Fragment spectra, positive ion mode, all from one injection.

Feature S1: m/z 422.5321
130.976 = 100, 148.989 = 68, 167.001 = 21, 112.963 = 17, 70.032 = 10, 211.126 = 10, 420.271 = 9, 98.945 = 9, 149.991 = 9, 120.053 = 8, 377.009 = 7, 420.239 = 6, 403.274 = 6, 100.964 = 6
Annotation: Likely inorganic or metal-containing ion. Retention 4.1 min.

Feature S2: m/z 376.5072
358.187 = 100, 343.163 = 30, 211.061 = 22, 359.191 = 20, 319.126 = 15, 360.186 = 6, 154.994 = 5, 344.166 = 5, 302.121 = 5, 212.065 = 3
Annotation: Likely inorganic or metal-containing ion. This scan alone may not settle the call. Retention 4.6 min.

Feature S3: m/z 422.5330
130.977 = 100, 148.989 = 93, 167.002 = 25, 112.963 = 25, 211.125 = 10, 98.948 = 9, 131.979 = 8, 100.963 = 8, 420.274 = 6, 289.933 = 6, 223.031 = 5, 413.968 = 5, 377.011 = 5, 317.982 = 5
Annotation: Likely inorganic or metal-containing ion. Retention 4.8 min.

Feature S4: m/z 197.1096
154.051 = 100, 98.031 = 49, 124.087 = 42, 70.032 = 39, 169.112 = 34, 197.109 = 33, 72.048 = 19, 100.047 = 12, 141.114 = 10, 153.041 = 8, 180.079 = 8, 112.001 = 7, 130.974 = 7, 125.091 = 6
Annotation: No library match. No formula scored well. Retention 5.1 min.

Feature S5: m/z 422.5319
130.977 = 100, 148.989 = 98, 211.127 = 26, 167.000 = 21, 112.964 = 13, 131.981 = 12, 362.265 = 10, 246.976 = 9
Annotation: Likely inorganic or metal-containing ion. Retention 5.4 min.

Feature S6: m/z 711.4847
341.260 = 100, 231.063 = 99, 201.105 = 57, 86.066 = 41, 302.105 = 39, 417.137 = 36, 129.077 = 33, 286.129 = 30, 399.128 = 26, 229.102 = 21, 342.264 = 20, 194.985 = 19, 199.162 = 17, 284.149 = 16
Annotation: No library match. No formula scored well. Retention 5.6 min.

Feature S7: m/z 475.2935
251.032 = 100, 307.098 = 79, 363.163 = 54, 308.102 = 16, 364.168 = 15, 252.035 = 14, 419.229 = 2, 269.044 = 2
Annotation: Ion formula probably C26H35N8O+. Another ion of the same compound would help confirm this. Some main peaks are unassigned, so the spectrum may be mixed. Retention 5.7 min.

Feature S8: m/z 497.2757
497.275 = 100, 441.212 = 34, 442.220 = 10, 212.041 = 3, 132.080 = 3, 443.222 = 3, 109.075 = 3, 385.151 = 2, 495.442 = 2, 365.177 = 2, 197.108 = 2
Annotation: Ion formula probably C26H34N8NaO+. This scan alone may not settle the call. Retention 5.7 min.
Peak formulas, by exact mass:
  109.075 C4H10N2Na+
  197.108 C13H13N2+
  365.177 C24H21N4+
  385.151 C18H18N8NaO+
  441.212 C22H26N8NaO+ loss of C4H8
  442.220 C22H27N8NaO+•
  497.275 precursor

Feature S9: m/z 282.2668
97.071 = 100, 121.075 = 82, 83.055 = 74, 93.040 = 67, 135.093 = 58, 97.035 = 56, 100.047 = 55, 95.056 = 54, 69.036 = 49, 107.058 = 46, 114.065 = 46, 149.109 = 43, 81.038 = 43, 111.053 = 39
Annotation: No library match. No formula scored well. Retention 6.0 min.

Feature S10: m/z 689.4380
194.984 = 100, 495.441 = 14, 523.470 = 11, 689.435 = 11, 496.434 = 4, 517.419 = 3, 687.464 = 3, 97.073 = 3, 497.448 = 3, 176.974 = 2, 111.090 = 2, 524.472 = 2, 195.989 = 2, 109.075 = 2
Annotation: Ion formula probably C34H67NaO10P+. Retention 6.2 min.
Peak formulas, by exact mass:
  495.441 C31H59O4+
  689.435 precursor

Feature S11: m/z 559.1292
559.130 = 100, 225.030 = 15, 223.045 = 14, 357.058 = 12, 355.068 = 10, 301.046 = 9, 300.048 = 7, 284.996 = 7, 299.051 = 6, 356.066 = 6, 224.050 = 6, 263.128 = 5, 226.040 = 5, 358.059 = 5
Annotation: Ion formula probably C26H25ClN6NaO3S+. This scan alone may not settle the call. Retention 6.2 min.
Peak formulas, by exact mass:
  300.048 C19H10NOS+
  559.130 precursor
Structure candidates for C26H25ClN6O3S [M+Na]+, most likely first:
  N#CCCN(C1CCCC1)S(=O)(=O)c1ccc(Nc2ncc3c(n2)-c2ccc(Cl)cc2NC(=O)C3)cc1, p=0.08
  [C-]#[N+]CCN(C1CCCC1)S(=O)(=O)c1ccc(Nc2ncc3c(n2)-c2ccc(Cl)cc2NC(=O)C3)cc1, p=0.03
  none of these, p=0.89

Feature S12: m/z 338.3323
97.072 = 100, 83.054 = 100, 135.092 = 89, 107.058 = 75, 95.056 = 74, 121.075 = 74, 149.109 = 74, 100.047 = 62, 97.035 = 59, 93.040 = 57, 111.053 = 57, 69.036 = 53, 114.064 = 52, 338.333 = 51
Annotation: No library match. No formula scored well. Retention 6.8 min.

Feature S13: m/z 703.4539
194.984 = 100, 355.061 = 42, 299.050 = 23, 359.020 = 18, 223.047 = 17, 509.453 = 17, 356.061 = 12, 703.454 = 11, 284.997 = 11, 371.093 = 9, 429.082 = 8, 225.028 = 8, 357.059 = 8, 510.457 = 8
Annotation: Ion formula probably C35H69NaO10P+. Retention 6.9 min.
Peak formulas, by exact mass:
  284.997 C5H11NaO10P+
  299.050 C7H17NaO9P+
  509.453 C30H62NaO4+
  703.454 precursor

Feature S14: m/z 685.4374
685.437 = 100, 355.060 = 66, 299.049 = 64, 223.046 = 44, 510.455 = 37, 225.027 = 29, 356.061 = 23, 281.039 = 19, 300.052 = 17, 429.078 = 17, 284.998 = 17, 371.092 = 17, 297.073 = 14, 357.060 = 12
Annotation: Ion formula probably C42H63NaO4P+. Another ion of the same compound would help confirm this. Retention 7.5 min.

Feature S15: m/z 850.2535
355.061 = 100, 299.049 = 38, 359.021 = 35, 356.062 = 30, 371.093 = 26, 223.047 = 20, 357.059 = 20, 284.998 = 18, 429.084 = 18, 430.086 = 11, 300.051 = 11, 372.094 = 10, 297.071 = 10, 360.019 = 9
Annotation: Ion formula probably C42H44NO18+. Another ion of the same compound would help confirm this. Retention 7.6 min.

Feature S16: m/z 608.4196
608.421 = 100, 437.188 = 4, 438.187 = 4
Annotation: Ion formula probably C31H64NO6P2+. This scan alone may not settle the call. Retention 7.9 min.

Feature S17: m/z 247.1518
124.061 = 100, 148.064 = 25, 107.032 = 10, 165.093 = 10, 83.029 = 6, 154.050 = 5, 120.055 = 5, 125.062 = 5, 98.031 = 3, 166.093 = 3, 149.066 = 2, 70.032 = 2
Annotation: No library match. No formula scored well. Retention 7.9 min.

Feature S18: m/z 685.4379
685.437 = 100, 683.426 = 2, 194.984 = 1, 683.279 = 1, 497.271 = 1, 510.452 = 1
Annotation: Composition C42H63NaO4P+; not identified further. Another ion of the same compound would help confirm this. Retention 8.2 min.

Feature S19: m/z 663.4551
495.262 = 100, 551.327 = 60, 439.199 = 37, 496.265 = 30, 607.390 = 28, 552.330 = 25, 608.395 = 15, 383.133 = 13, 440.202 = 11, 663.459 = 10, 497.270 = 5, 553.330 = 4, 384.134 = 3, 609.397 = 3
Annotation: Composition C42H64O4P+; not identified further. This scan alone may not settle the call. Retention 8.4 min.

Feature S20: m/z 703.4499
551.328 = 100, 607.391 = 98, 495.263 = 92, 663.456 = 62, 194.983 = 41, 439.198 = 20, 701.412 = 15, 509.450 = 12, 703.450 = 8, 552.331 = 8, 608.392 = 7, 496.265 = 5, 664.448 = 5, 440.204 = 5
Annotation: Ion formula probably C42H65NaO5P+. Retention 8.4 min.
Peak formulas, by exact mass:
  495.263 C28H41NaO4P+
  607.391 C38H56O4P+ loss of C4H9NaO
  663.456 C42H64O4P+ loss of HNaO
  703.450 precursor

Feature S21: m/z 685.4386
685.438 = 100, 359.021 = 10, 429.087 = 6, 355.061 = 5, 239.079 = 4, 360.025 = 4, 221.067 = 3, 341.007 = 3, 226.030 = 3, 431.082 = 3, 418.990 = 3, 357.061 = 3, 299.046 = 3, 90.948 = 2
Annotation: Ion formula probably C42H63NaO4P+. Another ion of the same compound would help confirm this. Retention 8.9 min.

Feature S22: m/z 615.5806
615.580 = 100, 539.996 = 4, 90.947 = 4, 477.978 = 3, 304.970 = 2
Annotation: Likely inorganic or metal-containing ion. Retention 8.9 min.

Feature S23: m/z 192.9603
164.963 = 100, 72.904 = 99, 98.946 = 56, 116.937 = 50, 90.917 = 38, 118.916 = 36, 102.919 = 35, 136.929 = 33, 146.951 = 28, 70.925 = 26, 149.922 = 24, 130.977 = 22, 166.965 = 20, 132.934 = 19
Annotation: Likely inorganic or metal-containing ion. Retention 9.5 min.

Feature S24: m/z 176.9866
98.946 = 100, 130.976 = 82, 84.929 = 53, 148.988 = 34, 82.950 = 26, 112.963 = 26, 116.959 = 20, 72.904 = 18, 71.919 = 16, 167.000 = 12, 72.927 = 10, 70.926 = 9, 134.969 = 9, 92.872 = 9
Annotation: Likely inorganic or metal-containing ion. Retention 9.5 min.

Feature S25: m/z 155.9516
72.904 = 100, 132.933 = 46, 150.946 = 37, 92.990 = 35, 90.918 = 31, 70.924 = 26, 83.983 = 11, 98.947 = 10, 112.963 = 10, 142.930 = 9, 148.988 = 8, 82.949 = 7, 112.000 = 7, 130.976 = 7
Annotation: Likely inorganic or metal-containing ion. Retention 9.5 min.

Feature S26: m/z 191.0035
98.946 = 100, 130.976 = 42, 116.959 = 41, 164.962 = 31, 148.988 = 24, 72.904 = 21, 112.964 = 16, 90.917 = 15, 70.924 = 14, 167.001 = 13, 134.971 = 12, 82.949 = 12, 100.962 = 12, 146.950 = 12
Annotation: Likely inorganic or metal-containing ion. Retention 9.5 min.

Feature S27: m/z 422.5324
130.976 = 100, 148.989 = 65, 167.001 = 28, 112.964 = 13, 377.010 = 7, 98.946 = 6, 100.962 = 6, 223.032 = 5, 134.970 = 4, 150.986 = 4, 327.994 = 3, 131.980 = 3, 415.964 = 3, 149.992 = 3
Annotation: Likely inorganic or metal-containing ion. Retention 9.6 min.

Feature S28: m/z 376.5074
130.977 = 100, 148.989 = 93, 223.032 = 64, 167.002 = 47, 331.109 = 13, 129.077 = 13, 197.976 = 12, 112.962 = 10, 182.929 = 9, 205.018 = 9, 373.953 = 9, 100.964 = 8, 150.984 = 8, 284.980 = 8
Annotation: Likely inorganic or metal-containing ion. This scan alone may not settle the call. Retention 9.6 min.

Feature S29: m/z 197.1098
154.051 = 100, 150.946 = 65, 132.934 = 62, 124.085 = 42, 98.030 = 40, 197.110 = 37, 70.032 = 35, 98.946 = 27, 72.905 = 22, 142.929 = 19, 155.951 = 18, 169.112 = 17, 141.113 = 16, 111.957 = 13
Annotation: Likely inorganic or metal-containing ion. This scan alone may not settle the call. Retention 9.7 min.

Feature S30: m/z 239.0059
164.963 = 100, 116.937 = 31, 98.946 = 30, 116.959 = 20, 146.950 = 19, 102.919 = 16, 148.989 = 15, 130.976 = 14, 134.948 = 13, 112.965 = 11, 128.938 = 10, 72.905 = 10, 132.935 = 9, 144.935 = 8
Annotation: Likely inorganic or metal-containing ion. Retention 9.9 min.

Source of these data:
Organism or sample type: Staphylococcus sp.
MS platform: impact HD
This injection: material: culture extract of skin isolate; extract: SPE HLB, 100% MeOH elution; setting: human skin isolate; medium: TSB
Dataset: Human Skin Microbiome Isolates
Tags: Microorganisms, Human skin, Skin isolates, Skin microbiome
